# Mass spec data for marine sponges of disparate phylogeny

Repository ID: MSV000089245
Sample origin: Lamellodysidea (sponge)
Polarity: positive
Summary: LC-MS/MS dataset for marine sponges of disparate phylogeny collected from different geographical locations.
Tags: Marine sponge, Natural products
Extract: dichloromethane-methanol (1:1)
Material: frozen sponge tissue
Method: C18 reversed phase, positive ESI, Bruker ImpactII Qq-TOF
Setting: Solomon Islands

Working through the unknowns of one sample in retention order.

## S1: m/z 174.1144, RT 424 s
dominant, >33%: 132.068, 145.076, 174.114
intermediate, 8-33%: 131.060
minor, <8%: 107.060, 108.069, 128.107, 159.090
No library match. No confident formula. Losses from the precursor: C3H6 to 132.068. By mass alone: 145.076 C9H9N2+, 131.060 C8H7N2+, 107.060 C6H7N2+.

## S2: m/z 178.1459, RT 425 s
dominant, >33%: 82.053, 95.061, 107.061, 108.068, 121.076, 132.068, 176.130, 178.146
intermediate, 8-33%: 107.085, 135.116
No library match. No confident formula. By mass alone: 135.116 C10H15+, 121.076 C7H9N2+, 107.085 C8H11+, 107.061 C6H7N2+.

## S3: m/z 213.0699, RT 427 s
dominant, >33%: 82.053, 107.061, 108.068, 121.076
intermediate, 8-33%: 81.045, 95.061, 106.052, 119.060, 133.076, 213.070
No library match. Formula candidates: C9H13N2O2S+ (score 0.50, explains 87%). By mass alone: 133.076 C8H9N2+, 121.076 C7H9N2+, 119.060 C7H7N2+, 107.061 C6H7N2+, 95.061 C5H7N2+, 81.045 C4H5N2+.

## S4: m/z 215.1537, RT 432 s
dominant, >33%: 82.053, 107.060 [C6H7N2+], 108.068 [C6H8N2+•], 215.154 [precursor]
intermediate, 8-33%: 81.045 [C4H5N2+], 95.061 [C5H7N2+], 119.061 [C7H7N2+ (loss of C7H12)], 121.076 [C7H9N2+ (loss of C7H10)], 133.076 [C8H9N2+ (loss of C6H10)]
minor, <8%: 106.053
Likely formula C14H18N2 ([M+H]+, ion C14H19N2+). Confidence 0.73.

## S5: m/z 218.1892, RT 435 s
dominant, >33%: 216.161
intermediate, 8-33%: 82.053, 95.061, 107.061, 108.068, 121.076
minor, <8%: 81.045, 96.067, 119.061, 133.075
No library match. No confident formula.

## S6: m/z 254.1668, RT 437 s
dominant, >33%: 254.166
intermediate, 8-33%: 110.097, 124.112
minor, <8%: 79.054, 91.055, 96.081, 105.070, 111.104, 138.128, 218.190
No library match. Formula candidates: C15H25ClN+ (score 0.09, explains 100%). Losses from the precursor: HCl to 218.190. By mass alone: 138.128 C9H16N+, 124.112 C8H14N+, 110.097 C7H12N+, 105.070 C8H9+, 96.081 C6H10N+, 91.055 C7H7+, 79.054 C6H7+. Commonly read as 91.055 (benzyl or tropylium), though other structures fit.

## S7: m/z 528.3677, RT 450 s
dominant, >33%: 158.081 [C7H12NO3+], 528.368 [precursor]
intermediate, 8-33%: 130.086 [C6H12NO2+]
minor, <8%: 159.084
Best ion formula, uncertain: C32H50NO5+. Confidence 0.59.
Ranked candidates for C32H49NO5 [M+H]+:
CC1C(NC=O)CC1C(=O)OC1CCC2(C)C(CCC3(C)C4CCC5(C(=O)O)CCCC5C4CCC23)C1C 0.27
something else 0.73

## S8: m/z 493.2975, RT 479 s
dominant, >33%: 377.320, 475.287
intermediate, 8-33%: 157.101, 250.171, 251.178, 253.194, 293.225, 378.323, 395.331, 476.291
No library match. No confident formula. Losses from the precursor: H2O to 475.287. By mass alone: 157.101 C12H13+.

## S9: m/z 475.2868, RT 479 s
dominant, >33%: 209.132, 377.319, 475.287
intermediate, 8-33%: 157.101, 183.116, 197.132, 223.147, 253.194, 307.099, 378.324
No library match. Formula candidates: C28H43O4S+ (score 0.77, explains 94%). Assuming C28H43O4S+: peaks explained: 377.319 C28H41+, 307.099 C16H19O4S+, 253.194 C19H25+, 223.147 C17H19+, 209.132 C16H17+, 197.132 C15H17+, 183.116 C14H15+, 157.101 C12H13+.

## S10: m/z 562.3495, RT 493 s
dominant, >33%: 104.107 [C5H14NO+], 184.073 [C5H15NO4P+], 544.338 [C28H51NO7P+ (loss of H2O)]
intermediate, 8-33%: 86.097 [C5H12N+], 124.998, 542.325, 545.344, 560.333, 562.348 [precursor]
minor, <8%: 543.328
Likely the lipid PC 20:2 (C28H52NO8P, [M+H]+). Confidence 0.79.

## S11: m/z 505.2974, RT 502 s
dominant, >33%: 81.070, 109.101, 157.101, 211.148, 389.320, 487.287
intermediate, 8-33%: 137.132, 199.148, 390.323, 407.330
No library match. No confident formula. Losses from the precursor: H2O to 487.287. By mass alone: 157.101 C12H13+, 137.132 C10H17+, 109.101 C8H13+, 81.070 C6H9+.

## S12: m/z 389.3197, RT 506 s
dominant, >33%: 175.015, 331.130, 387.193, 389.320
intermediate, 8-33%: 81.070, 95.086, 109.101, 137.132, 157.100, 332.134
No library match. No confident formula. By mass alone: 157.100 C12H13+, 137.132 C10H17+, 109.101 C8H13+, 95.086 C7H11+, 81.070 C6H9+.

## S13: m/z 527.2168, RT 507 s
dominant, >33%: 127.015 [C2H8O4P+], 189.030 [C7H10O4P+], 227.067 [C7H16O6P+], 527.217 [precursor]
intermediate, 8-33%: 83.049 [C5H7O+], 179.046 [C6H12O4P+], 197.057 [C6H14O5P+], 241.062 [C11H14O4P+], 245.093 [C11H18O4P+], 401.208 [C20H34O6P+]
Likely formula C22H40O10P2 ([M+H]+, ion C22H41O10P2+). Confidence 0.79.
Ranked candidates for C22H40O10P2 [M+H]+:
COP(=O)(OC)OCC(CO)(CO)COP(=O)(OC)Oc1ccc(C(C)(C)C)cc1C(C)(C)C (in silico) 0.14
something else 0.86

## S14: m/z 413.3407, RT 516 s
dominant, >33%: 119.085 [C9H11+], 395.330 [C28H43O+ (loss of H2O)]
intermediate, 8-33%: 135.080 [C9H11O+], 377.320 [C28H41+ (loss of 2 H2O)], 396.333
minor, <8%: 107.085 [C8H11+], 120.089, 271.205 [C19H27O+], 311.236 [C22H31O+], 413.340 [precursor]
Best ion formula, uncertain: C28H45O2+. A better scan would help confirm this. Confidence 0.82.

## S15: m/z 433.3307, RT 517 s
dominant, >33%: 119.085 [C9H11+], 135.080 [C9H11O+]
intermediate, 8-33%: 107.085 [C8H11+], 120.089, 281.138, 415.211, 433.332 [precursor]
minor, <8%: 413.341, 415.321 [C27H43O3+ (loss of H2O)], 416.214
Best ion formula, uncertain: C27H45O4+. Confidence 0.52.

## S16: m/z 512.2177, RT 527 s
dominant, >33%: 181.025, 495.191 [C24H28N6O4P+ (loss of NH3)]
intermediate, 8-33%: 83.049 [C5H7O+], 127.015 [C2H8O4P+], 227.046, 313.121, 496.195
minor, <8%: 179.047 [C6H12O4P+], 195.041, 369.182
Best ion formula, uncertain: C24H31N7O4P+. This ion alone may not settle the call. Confidence 0.63.

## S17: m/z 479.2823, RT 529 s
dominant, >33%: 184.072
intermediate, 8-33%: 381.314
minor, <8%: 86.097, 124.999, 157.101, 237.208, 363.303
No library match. No confident formula. By mass alone: 157.101 C12H13+, 86.097 C5H12N+.

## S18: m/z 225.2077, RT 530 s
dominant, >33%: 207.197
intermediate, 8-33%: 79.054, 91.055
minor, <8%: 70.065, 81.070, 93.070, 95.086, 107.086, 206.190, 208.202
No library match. No confident formula. Losses from the precursor: H2O to 207.197. By mass alone: 70.065 C4H8N+.

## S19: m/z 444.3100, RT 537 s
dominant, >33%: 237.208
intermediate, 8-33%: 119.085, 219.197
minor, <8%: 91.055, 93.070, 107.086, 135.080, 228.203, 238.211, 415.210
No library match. Formula candidates: C27H42NO4+ (score 0.70, explains 82%). By mass alone: 119.085 C9H11+.

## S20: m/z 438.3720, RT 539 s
dominant, >33%: 438.372 [precursor]
intermediate, 8-33%: 91.054 [C7H7+], 95.085 [C7H11+], 237.208, 299.257
minor, <8%: 93.070 [C7H9+], 107.085 [C8H11+], 109.101 [C8H13+], 119.085 [C9H11+], 422.267
Likely formula C30H47NO ([M+H]+, ion C30H48NO+). A better scan would help confirm this. Confidence 0.76.

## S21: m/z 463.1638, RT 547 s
dominant, >33%: 237.208, 407.102 [C16H25O8P2+ (loss of C4H8)], 463.164 [precursor]
intermediate, 8-33%: 83.050 [C5H7O+], 165.031 [C5H10O4P+], 177.030 [C6H10O4P+], 351.039 [C12H17O8P2+], 408.105
minor, <8%: 227.046 [C10H12O4P+], 275.007 [C6H13O8P2+]
Likely formula C20H32O8P2 ([M+H]+, ion C20H33O8P2+). Confidence 0.72.
Ranked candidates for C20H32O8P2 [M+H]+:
COP1(=O)OCC2(CO1)COP(=O)(Oc1ccc(C(C)(C)C)cc1C(C)(C)C)OC2 (in silico) 0.16
something else 0.84

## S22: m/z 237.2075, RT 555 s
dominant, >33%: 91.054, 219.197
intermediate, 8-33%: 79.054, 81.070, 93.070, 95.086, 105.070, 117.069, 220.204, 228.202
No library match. No confident formula. Losses from the precursor: H2O to 219.197.

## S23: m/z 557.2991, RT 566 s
dominant, >33%: 239.236 [C16H31O+], 313.273 [C19H37O3+], 331.284 [C19H39O4+]
intermediate, 8-33%: 95.085 [C7H11+], 98.097, 109.101 [C8H13+], 116.106, 196.073 [C10H12O4+•], 314.277, 332.287
A weak lead: SQMG 16:0, C25H48O11S, [M+H]+. Confidence 0.62.

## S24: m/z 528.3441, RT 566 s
dominant, >33%: 168.078 [C5H15NO3P+], 528.345 [precursor]
intermediate, 8-33%: 150.067, 381.313, 427.319
minor, <8%: 169.081, 428.324, 525.287, 526.294
Best ion formula, uncertain: C28H51NO6P+. This ion alone may not settle the call. Confidence 0.80.

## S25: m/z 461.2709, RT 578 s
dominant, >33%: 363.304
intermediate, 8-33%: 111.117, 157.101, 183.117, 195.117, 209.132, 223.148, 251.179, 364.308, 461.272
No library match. No confident formula. By mass alone: 157.101 C12H13+, 111.117 C8H15+.

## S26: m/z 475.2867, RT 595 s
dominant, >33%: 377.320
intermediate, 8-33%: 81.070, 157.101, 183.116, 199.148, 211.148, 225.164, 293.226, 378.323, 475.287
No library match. Formula candidates: C28H43O4S+ (score 0.76, explains 93%). Assuming C28H43O4S+: main product ions: 377.320 C28H41+, 293.226 C22H29+, 225.164 C17H21+, 211.148 C16H19+, 199.148 C15H19+, 183.116 C14H15+, 157.101 C12H13+, 81.070 C6H9+.

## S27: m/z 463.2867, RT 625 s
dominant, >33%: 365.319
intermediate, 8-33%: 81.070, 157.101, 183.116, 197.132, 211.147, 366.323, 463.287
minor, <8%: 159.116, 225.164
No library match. Formula candidates: C27H43O4S+ (score 0.78, explains 92%). Assuming C27H43O4S+: main product ions: 365.319 C27H41+, 225.164 C17H21+, 211.147 C16H19+, 197.132 C15H17+, 183.116 C14H15+, 159.116 C12H15+, 157.101 C12H13+, 81.070 C6H9+.

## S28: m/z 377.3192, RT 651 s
dominant, >33%: 377.320 [precursor]
intermediate, 8-33%: 69.071 [C5H9+], 81.070 [C6H9+], 125.132 [C9H17+], 157.101 [C12H13+], 183.116 [C14H15+], 251.179 [C19H23+], 252.186 [C19H24+•], 253.194 [C19H25+]
minor, <8%: 83.086 [C6H11+]
Best ion formula, uncertain: C28H41+. Confidence 0.79.

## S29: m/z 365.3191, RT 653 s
dominant, >33%: 365.320 [precursor]
intermediate, 8-33%: 81.070 [C6H9+], 157.101 [C12H13+], 159.116 [C12H15+], 183.116 [C14H15+]
minor, <8%: 95.086 [C7H11+], 155.085 [C12H11+], 197.132 [C15H17+], 211.148 [C16H19+], 225.163 [C17H21+]
Best ion formula, uncertain: C27H41+. Confidence 0.78.

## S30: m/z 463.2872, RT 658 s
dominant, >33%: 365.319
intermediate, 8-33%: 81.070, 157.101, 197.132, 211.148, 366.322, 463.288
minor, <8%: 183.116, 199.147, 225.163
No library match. Formula candidates: C27H43O4S+ (score 0.28, explains 84%). By mass alone: 157.101 C12H13+, 81.070 C6H9+.
